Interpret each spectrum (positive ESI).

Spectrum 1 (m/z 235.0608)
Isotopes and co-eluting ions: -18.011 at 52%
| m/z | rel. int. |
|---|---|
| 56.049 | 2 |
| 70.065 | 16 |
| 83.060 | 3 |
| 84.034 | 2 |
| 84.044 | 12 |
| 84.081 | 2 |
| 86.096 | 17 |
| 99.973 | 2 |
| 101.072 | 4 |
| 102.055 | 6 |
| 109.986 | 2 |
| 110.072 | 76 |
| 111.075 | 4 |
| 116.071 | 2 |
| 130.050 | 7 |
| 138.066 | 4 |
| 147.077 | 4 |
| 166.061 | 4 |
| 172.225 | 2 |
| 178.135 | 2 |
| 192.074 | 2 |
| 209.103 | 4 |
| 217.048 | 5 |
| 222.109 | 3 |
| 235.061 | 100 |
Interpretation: By mass alone: 138.066 C6H8N3O+, 130.050 C5H8NO3+, 110.072 C5H8N3+, 102.055 C4H8NO2+, 86.096 C5H12N+, 84.044 C4H6NO+, 70.065 C4H8N+. RT = 166 s Collision energy 32.

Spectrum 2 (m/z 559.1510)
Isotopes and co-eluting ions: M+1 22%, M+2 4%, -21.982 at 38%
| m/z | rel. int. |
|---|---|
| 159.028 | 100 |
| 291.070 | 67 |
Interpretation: Composition C20H24N8NaO10+; not identified further. A better scan would help confirm this. (p = 0.97). RT = 167 s Collision energy 32.
Fragment ions: m/z 159.028 C5H4N4NaO+

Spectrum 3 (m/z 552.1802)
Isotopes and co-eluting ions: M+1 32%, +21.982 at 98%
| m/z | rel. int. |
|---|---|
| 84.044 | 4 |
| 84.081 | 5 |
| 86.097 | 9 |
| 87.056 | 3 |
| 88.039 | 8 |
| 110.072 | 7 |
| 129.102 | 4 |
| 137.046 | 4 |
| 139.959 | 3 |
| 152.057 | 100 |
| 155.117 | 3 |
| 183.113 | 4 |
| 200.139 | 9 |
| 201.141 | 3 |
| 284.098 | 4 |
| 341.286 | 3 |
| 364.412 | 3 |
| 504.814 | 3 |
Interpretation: By mass alone: 88.039 C3H6NO2+, 86.097 C5H12N+, 84.081 C5H10N+. RT = 167 s Collision energy 32.

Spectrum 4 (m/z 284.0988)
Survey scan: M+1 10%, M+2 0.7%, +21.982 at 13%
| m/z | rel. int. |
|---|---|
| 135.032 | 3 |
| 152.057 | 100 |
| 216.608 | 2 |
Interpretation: Ion C10H14N5O5+, likely [M+H]+ of C10H13N5O5; structure open. Class: Purine nucleosides. (p = 0.97). RT = 168 s Collision energy 32.
Structure candidates for C10H13N5O5 [M+H]+, most likely first: Guanosine, Nc1nc2c(ncn2C2OC(CO)C(O)C2O)c(=O)[nH]1 (28%); Crotonoside, Nc1nc(O)nc2c1ncn2C1OC(CO)C(O)C1O (4%); none of these (68%)
Fragment ions: m/z 152.057 C5H6N5O+

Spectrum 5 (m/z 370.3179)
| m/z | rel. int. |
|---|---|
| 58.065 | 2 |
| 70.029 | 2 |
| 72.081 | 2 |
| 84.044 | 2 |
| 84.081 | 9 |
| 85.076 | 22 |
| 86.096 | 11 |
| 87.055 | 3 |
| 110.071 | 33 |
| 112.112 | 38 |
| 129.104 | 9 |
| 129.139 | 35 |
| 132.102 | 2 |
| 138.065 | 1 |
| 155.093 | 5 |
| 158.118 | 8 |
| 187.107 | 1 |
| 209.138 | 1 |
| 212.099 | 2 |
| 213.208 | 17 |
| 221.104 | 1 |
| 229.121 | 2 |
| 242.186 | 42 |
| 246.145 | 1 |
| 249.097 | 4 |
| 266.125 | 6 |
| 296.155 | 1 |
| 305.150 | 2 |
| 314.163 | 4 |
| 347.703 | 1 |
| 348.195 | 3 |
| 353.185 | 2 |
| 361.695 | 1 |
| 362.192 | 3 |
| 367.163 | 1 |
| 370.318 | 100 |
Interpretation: Candidate ion formulas, none certain: C19H40N5O2+ (78% of fragment height). If right, neutral C19H39N5O2, [M+H]+. Assuming C19H40N5O2+: fragments: 242.186 C12H24N3O2+, 213.208 C11H25N4+, 158.118 C8H16NO2+, 155.093 C6H11N4O+, 132.102 C6H14NO2+, 129.139 C7H17N2+, 112.112 C7H14N+, 110.071 C5H8N3+, 87.055 C3H7N2O+, 86.096 C5H12N+, 85.076 C4H9N2+, 84.081 C5H10N+, 84.044 C4H6NO+, 72.081 C4H10N+. The spectrum may be mixed. RT = 169 s Collision energy 32.

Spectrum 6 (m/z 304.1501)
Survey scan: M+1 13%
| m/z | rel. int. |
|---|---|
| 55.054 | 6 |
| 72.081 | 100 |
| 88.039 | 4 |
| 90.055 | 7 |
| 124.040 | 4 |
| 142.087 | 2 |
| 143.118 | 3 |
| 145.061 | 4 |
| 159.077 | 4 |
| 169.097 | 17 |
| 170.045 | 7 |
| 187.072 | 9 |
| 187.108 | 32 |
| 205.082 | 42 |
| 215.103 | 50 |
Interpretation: Ion C12H22N3O6+, likely [M+H]+ of C12H21N3O6; structure open. Class: Polypeptides. (p = 1.00). RT = 170 s Collision energy 32.
Structure candidates for C12H21N3O6 [M+H]+, most likely first: Val-Asp-Ala, CC(NC(=O)C(CC(=O)O)NC(=O)C(N)C(C)C)C(=O)O (30%); none of these (70%)
Fragment ions: m/z 55.054 C4H7+; m/z 72.081 C4H10N+; m/z 90.055 C3H8NO2+; m/z 124.040 C6H6NO2+; m/z 169.097 C8H13N2O2+; m/z 170.045 C7H8NO4+; m/z 187.072 C7H11N2O4+; m/z 187.108 C8H15N2O3+; m/z 205.082 C7H13N2O5+; m/z 215.103 C9H15N2O4+

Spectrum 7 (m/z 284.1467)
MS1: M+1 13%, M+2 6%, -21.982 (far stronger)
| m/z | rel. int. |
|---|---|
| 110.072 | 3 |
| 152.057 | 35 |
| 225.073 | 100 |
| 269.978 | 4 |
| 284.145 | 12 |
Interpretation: Ion C12H23NNaO5+, likely [M+Na]+ of C12H23NO5; structure open. (p = 0.75). RT = 170 s Collision energy 32.
Fragment ions: m/z 225.073 C9H14NaO5+; m/z 284.145 C12H23NNaO5+ (precursor)

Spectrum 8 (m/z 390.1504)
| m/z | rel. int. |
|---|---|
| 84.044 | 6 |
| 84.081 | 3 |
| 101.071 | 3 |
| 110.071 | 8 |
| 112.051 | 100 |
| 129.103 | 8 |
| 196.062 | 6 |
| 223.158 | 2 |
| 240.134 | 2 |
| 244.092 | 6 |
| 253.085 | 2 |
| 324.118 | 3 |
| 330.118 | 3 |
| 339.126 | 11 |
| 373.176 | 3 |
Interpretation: Ion formula probably C18H21N4O6+. What was isolated is the M+1 isotope of that ion. (p = 0.59) The spectrum may be mixed. RT = 171 s Collision energy 32.

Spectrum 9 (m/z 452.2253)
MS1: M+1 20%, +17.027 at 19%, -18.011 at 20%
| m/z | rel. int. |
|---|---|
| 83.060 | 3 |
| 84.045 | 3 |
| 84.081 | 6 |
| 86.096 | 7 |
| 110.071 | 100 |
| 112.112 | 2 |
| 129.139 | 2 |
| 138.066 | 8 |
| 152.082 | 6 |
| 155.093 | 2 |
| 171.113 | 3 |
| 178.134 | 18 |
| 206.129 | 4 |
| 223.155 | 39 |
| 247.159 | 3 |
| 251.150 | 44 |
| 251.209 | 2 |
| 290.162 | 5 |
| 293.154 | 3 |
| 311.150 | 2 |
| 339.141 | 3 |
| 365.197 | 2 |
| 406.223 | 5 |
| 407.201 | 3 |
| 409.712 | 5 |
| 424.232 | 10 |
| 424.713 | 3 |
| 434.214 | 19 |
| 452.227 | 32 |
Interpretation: Ion formula probably C19H30N7O6+. (p = 0.83). RT = 171 s Collision energy 32.
Fragment ions: m/z 84.081 C5H10N+; m/z 86.096 C5H12N+; m/z 110.071 C5H8N3+; m/z 138.066 C6H8N3O+; m/z 152.082 C7H10N3O+; m/z 178.134 C10H16N3+; m/z 223.155 C11H19N4O+; m/z 251.150 C12H19N4O2+; m/z 424.232 C18H30N7O5+; m/z 434.214 C19H28N7O5+; m/z 452.227 C19H30N7O6+ (precursor)

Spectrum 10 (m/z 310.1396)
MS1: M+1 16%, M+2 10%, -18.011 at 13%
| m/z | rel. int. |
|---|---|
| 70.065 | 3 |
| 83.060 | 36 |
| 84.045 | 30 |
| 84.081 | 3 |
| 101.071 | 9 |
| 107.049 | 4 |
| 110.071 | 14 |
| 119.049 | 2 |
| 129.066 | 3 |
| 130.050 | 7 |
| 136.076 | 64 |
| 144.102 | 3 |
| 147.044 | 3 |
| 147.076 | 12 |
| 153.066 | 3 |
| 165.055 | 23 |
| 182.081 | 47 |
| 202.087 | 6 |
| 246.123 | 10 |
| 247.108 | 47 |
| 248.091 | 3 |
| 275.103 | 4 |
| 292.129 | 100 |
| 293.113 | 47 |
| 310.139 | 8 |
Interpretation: [M+H]+ of C14H19N3O5; probably Gln-Tyr, NC(=O)CCC(N)C(=O)NC(Cc1ccc(O)cc1)C(=O)O or a near isomer. Class: Carboxylic acids and derivatives. (p = 0.71). RT = 171 s Collision energy 32.
Structure candidates for C14H19N3O5 [M+H]+, most likely first: Gln-Tyr, NC(=O)CCC(N)C(=O)NC(Cc1ccc(O)cc1)C(=O)O (71%); none of these (29%)
Fragment ions: m/z 83.060 C4H7N2+; m/z 84.045 C4H6NO+; m/z 101.071 C4H9N2O+; m/z 110.071 C5H8N3+; m/z 130.050 C5H8NO3+; m/z 136.076 C8H10NO+; m/z 147.076 C5H11N2O3+; m/z 165.055 C9H9O3+; m/z 182.081 C9H12NO3+; m/z 202.087 C12H12NO2+; m/z 246.123 C13H16N3O2+; m/z 247.108 C13H15N2O3+; m/z 275.103 C14H15N2O4+; m/z 292.129 C14H18N3O4+; m/z 293.113 C14H17N2O5+; m/z 310.139 C14H20N3O5+ (precursor)

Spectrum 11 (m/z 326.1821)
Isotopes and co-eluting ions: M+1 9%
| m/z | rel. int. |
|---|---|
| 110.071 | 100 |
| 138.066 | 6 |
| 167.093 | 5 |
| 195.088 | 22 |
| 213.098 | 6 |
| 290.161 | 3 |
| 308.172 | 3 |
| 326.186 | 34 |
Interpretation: Ion C14H24N5O4+, likely [M+H]+ of C14H23N5O4; structure open. Class: Polypeptides. (p = 0.99). RT = 172 s Collision energy 32.
Structure candidates for C14H23N5O4 [M+H]+, most likely first: CC(C)CC(NC(=O)CNC(=O)C(N)Cc1cnc[nH]1)C(=O)O (6%); CCC(C)C(NC(=O)CNC(=O)C(N)Cc1cnc[nH]1)C(=O)O (5%); none of these (89%)
Fragment ions: m/z 110.071 C5H8N3+; m/z 138.066 C6H8N3O+; m/z 167.093 C7H11N4O+; m/z 195.088 C8H11N4O2+; m/z 213.098 C8H13N4O3+; m/z 326.186 C14H24N5O4+ (precursor)

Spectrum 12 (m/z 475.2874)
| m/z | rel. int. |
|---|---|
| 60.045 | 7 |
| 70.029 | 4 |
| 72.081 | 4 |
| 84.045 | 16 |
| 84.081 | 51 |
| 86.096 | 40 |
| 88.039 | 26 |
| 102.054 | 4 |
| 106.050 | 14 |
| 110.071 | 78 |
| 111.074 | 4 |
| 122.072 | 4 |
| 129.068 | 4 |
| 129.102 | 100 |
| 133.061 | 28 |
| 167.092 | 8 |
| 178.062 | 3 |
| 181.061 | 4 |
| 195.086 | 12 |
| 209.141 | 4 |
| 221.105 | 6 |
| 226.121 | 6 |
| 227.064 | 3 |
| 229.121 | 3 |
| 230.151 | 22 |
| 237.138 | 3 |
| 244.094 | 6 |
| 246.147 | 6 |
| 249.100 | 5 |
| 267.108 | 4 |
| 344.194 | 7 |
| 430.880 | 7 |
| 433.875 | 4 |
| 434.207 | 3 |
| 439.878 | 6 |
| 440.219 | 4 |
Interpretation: Ion C20H39N6O7+, likely [M+H]+ of C20H38N6O7; structure open. A better scan would help confirm this. (p = 0.93) The spectrum may be mixed. RT = 172 s Collision energy 32.
Fragment ions: m/z 60.045 C2H6NO+; m/z 70.029 C3H4NO+; m/z 72.081 C4H10N+; m/z 84.045 C4H6NO+; m/z 84.081 C5H10N+; m/z 86.096 C5H12N+; m/z 88.039 C3H6NO2+; m/z 106.050 C3H8NO3+; m/z 110.071 C5H8N3+; m/z 129.102 C6H13N2O+; m/z 133.061 C4H9N2O3+; m/z 195.086 C7H15O6+; m/z 244.094 C9H14N3O5+

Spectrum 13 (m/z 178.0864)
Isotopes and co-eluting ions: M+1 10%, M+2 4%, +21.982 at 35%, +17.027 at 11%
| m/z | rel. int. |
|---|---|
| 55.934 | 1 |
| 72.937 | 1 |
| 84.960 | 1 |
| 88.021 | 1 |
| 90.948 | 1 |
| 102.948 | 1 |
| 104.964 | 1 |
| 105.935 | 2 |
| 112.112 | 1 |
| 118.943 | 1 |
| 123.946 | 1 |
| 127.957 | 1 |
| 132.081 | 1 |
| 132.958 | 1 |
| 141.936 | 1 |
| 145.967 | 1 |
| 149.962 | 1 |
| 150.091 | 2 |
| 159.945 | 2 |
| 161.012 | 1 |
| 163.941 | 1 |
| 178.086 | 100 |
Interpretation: Ion formula probably C10H12NO2+. RT = 173 s Collision energy 32.

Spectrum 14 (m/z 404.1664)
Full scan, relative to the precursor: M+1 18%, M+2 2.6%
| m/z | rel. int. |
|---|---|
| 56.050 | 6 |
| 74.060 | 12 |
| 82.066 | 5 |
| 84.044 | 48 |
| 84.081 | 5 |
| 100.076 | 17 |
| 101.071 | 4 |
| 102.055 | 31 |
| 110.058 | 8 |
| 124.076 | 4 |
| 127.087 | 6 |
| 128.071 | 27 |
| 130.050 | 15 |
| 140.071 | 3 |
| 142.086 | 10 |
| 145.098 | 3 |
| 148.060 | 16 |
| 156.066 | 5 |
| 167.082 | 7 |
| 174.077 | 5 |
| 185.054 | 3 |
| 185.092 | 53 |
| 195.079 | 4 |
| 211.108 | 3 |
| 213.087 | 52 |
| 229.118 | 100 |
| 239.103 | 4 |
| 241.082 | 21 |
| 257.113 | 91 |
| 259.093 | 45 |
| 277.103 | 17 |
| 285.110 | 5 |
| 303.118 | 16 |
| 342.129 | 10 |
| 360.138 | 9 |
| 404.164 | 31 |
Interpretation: Ion C16H26N3O9+, likely [M+H]+ of C16H25N3O9; structure open. (p = 0.77). RT = 173 s Collision energy 32.
Fragment ions: m/z 56.050 C3H6N+; m/z 74.060 C3H8NO+; m/z 82.066 C5H8N+; m/z 84.044 C4H6NO+; m/z 84.081 C5H10N+; m/z 100.076 C5H10NO+; m/z 102.055 C4H8NO2+; m/z 127.087 C6H11N2O+; m/z 128.071 C6H10NO2+; m/z 130.050 C5H8NO3+; m/z 142.086 C7H12NO2+; m/z 148.060 C5H10NO4+; m/z 156.066 C7H10NO3+; m/z 167.082 C8H11N2O2+; m/z 174.077 C7H12NO4+; m/z 185.092 C8H13N2O3+; m/z 213.087 C9H13N2O4+; m/z 229.118 C10H17N2O4+; m/z 241.082 C10H13N2O5+; m/z 257.113 C11H17N2O5+; m/z 259.093 C10H15N2O6+; m/z 277.103 C10H17N2O7+; m/z 303.118 C12H19N2O7+; m/z 342.129 C14H20N3O7+; m/z 404.164 C16H26N3O9+ (precursor)

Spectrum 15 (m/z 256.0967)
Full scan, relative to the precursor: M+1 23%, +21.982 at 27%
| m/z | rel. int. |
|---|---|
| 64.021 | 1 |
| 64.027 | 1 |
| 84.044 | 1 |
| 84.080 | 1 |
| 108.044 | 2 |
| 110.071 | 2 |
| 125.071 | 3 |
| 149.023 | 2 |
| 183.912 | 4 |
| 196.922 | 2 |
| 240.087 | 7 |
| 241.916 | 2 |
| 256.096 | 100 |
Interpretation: By mass alone: 125.071 C6H9N2O+, 110.071 C5H8N3+, 108.044 C6H6NO+, 84.044 C4H6NO+. RT = 173 s Collision energy 32.

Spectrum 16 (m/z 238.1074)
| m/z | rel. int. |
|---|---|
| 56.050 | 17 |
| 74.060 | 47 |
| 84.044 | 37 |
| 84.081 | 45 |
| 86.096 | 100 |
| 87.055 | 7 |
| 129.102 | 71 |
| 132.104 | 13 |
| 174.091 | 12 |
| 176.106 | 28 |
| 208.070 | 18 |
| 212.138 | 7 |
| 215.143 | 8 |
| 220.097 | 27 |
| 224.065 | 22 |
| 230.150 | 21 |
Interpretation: Ion formula probably C12H16NO4+. A better scan would help confirm this. (p = 0.78) The spectrum may be mixed. RT = 174 s Collision energy 32.
Fragment ions: m/z 56.050 C3H6N+; m/z 74.060 C3H8NO+; m/z 84.044 C4H6NO+; m/z 84.081 C5H10N+; m/z 86.096 C5H12N+; m/z 174.091 C11H12NO+; m/z 176.106 C11H14NO+; m/z 220.097 C12H14NO3+

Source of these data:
Source: Homo sapiens
Mass spectrometer: Thermo Q Exactive HF-X Orbitrap
Birth outcome: Not-live birth
Material: seminal plasma
Clinical group: normal semen quality
Sample: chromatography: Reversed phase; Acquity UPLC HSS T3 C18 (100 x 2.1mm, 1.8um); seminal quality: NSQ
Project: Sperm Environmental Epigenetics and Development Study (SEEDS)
